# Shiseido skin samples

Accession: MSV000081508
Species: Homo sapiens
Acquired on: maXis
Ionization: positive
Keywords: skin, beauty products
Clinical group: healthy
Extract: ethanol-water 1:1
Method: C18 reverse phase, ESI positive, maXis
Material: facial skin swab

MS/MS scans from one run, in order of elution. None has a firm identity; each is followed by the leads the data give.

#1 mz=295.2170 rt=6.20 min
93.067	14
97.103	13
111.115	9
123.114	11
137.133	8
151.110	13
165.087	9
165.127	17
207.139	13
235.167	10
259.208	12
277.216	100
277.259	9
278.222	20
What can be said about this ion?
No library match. No formula scored well. Fragments with one fitting formula: 137.133 C10H17+, 97.103 C7H13+.

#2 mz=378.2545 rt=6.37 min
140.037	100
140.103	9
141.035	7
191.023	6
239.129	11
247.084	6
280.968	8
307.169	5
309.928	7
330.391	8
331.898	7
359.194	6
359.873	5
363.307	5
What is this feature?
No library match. Ranked ion formulas (unconfirmed): C24H32N3O+ (44% of fragment height).

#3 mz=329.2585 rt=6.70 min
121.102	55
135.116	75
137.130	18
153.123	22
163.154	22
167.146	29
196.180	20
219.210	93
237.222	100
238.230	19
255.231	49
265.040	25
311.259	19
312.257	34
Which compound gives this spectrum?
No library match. Ranked ion formulas (unconfirmed): C21H33N2O+ (52% of fragment height).

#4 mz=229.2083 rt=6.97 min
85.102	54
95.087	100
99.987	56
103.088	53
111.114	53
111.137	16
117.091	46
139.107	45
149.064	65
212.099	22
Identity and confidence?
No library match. No formula scored well.

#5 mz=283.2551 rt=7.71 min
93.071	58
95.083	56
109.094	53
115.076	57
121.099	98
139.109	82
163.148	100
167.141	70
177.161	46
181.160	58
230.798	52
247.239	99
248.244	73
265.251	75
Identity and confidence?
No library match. No formula scored well.

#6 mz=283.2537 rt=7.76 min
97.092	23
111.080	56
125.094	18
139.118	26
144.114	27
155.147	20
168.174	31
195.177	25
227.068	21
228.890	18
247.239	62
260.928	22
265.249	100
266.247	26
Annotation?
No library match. No formula scored well.

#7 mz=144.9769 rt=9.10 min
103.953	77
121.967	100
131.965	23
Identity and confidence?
Reads as inorganic or metal-containing ion. A better scan would help confirm this.

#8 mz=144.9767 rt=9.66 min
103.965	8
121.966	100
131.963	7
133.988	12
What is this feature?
Reads as inorganic or metal-containing ion. A better scan would help confirm this.
